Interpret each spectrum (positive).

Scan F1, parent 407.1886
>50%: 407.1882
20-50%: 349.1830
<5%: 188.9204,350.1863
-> Best ion formula, uncertain: C16H32NaO10+. Estimated probability 0.89. Observed at 181 s.
Fragment ions: 407.1882: C16H32NaO10+ precursor | 349.1830: C14H30NaO8+ loss of C2H2O2

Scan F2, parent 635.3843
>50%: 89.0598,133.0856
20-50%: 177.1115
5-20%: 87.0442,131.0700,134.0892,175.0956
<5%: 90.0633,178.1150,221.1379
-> [M+H]+ of C28H58O15, probably HO-PEG14-OH, OCCOCCOCCOCCOCCOCCOCCOCCOCCOCCOCCOCCOCCOCCO. Likely class: Organooxygen compounds. Estimated probability 0.82. Observed at 215 s.
Possible structures for C28H58O15 [M+H]+ (probability): HO-PEG14-OH, OCCOCCOCCOCCOCCOCCOCCOCCOCCOCCOCCOCCOCCOCCO: 82% | other: 18%
Fragment ions: 221.1379: C10H21O5+ (*CCOCCOCCOCCOCCO) | 177.1115: C8H17O4+ (*CCOCCOCCOCCO) | 175.0956: C8H15O4+ | 133.0856: C6H13O3+ (*CCOCCOCCO) | 131.0700: C6H11O3+ | 89.0598: C4H9O2+ (*CCOCCO) | 87.0442: C4H7O2+

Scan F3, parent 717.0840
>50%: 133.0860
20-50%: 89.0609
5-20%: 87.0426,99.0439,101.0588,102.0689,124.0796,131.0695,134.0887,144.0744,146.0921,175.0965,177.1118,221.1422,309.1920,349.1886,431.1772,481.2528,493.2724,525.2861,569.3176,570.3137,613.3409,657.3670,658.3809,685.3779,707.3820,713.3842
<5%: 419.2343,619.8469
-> Low-mass fragments fit 146.0921 C5H12N3O2+, 133.0860 C6H13O3+, 99.0439 C5H7O2+. Possible markers: 133.0860 (polyethylene glycol unit). Observed at 269 s.

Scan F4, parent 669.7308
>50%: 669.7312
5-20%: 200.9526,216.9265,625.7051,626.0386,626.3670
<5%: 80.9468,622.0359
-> Reads as inorganic or metal-containing ion. Estimated probability 0.65. Observed at 444 s.

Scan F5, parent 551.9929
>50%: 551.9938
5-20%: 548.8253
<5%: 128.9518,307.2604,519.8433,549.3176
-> Reads as inorganic or metal-containing ion. Estimated probability 0.65. Observed at 450 s.

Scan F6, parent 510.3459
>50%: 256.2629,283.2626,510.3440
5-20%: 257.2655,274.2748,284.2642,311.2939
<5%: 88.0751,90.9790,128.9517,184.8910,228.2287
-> Low-mass fragments fit 88.0751 C4H10NO+. Ranked ion formulas (unconfirmed): C25H52NO7S+, score 0.26. Observed at 541 s.

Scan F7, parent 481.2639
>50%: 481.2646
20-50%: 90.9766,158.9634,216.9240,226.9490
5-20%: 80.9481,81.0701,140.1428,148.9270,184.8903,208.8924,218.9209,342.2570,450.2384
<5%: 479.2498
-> Low-mass fragments fit 140.1428 C9H18N+, 81.0701 C6H9+. Observed at 729 s.

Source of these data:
Source given for the study: Marine Sediment
Instrument: impact
Extract: 50% methanol
Material: marine reef sediment
Method: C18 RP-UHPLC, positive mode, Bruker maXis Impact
Project: SEED Sediment Samples Dec 2018
Tags: Marine Sediment, Reef, Soil
Repository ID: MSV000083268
